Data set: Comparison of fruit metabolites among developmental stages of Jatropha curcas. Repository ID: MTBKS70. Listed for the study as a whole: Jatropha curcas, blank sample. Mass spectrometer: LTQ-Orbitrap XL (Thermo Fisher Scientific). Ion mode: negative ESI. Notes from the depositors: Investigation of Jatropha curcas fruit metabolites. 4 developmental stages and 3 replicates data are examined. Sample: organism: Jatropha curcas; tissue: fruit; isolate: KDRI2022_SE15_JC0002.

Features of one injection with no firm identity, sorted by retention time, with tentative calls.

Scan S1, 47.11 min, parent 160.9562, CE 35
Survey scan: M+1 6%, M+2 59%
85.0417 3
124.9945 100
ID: Tentative composition C6H3Cl2O-. A better scan would help confirm this. Much of the strong signal is not assigned to this ion.

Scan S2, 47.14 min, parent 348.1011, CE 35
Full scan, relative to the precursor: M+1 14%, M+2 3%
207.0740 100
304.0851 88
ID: Tentatively Ampicillin, CC1(C)SC2C(NC(=O)C(N)c3ccccc3)C(=O)N2C1C(=O)O or a related isomer (C16H19N3O4S, [M-H]-). A better scan would help confirm this.
Candidates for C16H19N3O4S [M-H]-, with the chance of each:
- Ampicillin, CC1(C)SC2C(NC(=O)C(N)c3ccccc3)C(=O)N2C1C(=O)O 0.68
- Penicillin T, CC1(C)SC2C(NC(=O)Cc3ccc(N)cc3)C(=O)N2C1C(=O)O 0.03
- none of these 0.29

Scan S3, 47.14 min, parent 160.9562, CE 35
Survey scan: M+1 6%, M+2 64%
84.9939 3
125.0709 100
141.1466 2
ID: Tentative composition C6H3Cl2O-. A better scan would help confirm this. Much of the strong signal is not assigned to this ion.

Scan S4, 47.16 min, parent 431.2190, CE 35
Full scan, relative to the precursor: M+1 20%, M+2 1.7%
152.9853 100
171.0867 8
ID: Tentative composition C21H36O7P-. A better scan would help confirm this. Much of the strong signal is not assigned to this ion.

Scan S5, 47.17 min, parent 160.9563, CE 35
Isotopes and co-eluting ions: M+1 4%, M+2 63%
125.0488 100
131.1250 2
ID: Tentative composition C6H3Cl2O-. A better scan would help confirm this. Much of the strong signal is not assigned to this ion.

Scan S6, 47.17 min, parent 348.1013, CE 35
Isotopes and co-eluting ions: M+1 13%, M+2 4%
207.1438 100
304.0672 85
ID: Tentative composition C16H18N3O4S-. A better scan would help confirm this. Much of the strong signal is not assigned to this ion.

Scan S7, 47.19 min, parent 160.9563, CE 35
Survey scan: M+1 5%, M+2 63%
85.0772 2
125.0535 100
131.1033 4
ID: Tentative composition C6H3Cl2O-. A better scan would help confirm this. Much of the strong signal is not assigned to this ion.

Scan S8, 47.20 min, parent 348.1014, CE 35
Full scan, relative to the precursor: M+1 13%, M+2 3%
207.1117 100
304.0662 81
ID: Tentative composition C16H18N3O4S-. A better scan would help confirm this. Much of the strong signal is not assigned to this ion.

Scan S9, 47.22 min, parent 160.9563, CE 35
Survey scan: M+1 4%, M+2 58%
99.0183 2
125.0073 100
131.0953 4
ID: Tentative composition C6H3Cl2O-. A better scan would help confirm this. Much of the strong signal is not assigned to this ion.

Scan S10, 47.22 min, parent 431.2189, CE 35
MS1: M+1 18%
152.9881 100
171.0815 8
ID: Tentative composition C21H36O7P-. A better scan would help confirm this. Much of the strong signal is not assigned to this ion.

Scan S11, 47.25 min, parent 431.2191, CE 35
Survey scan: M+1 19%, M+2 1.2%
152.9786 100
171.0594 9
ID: Tentative composition C21H36O7P-. A better scan would help confirm this. Much of the strong signal is not assigned to this ion.

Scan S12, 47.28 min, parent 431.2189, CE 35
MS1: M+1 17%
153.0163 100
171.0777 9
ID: Tentative composition C21H36O7P-. A better scan would help confirm this. Much of the strong signal is not assigned to this ion.

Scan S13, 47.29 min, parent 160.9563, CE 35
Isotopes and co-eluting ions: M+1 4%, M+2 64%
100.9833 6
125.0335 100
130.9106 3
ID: Tentative composition C6H3Cl2O-. A better scan would help confirm this. Much of the strong signal is not assigned to this ion.

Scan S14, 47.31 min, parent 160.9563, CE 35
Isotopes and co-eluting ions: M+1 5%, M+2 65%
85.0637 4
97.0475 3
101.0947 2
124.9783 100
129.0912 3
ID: Tentative composition C6H3Cl2O-. May be an in-source fragment. Much of the strong signal is not assigned to this ion.

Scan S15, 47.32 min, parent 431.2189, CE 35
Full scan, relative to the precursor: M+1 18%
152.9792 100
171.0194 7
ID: Tentative composition C21H36O7P-. A better scan would help confirm this. Much of the strong signal is not assigned to this ion.

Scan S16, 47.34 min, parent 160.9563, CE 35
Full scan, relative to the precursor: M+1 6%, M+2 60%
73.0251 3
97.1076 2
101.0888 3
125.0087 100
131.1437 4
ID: Tentative composition C6H3Cl2O-. A better scan would help confirm this. Much of the strong signal is not assigned to this ion.

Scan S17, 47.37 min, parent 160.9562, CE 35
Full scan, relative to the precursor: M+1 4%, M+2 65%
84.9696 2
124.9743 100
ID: Reads as inorganic or metal-containing ion.

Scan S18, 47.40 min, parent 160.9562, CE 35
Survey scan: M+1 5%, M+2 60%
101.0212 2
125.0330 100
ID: Tentative composition C6H3Cl2O-. A better scan would help confirm this. Much of the strong signal is not assigned to this ion.

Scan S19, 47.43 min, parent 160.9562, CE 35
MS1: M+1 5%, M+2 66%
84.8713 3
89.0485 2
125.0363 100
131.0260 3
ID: Tentative composition C6H3Cl2O-. A better scan would help confirm this. Much of the strong signal is not assigned to this ion.

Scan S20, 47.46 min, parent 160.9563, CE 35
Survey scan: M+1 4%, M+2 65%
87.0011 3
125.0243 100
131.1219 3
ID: Tentative composition C6H3Cl2O-. A better scan would help confirm this. Much of the strong signal is not assigned to this ion.

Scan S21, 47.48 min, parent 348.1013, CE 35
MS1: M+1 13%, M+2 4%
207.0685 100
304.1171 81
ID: Tentative composition C16H18N3O4S-. A better scan would help confirm this.

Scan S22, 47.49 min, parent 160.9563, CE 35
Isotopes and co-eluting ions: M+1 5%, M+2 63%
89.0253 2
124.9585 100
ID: Tentative composition C6H3Cl2O-. May be an in-source fragment. Much of the strong signal is not assigned to this ion.

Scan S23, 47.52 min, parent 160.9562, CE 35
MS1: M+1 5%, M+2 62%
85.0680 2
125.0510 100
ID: Tentative composition C6H3Cl2O-. A better scan would help confirm this. Much of the strong signal is not assigned to this ion.

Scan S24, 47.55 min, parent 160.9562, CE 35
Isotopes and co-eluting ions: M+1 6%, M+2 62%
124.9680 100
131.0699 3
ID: Tentative composition C6H3Cl2O-. May be an in-source fragment. Much of the strong signal is not assigned to this ion.

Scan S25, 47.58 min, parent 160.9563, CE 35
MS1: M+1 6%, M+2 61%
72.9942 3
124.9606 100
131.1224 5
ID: Tentative composition C6H3Cl2O-. May be an in-source fragment. Much of the strong signal is not assigned to this ion.
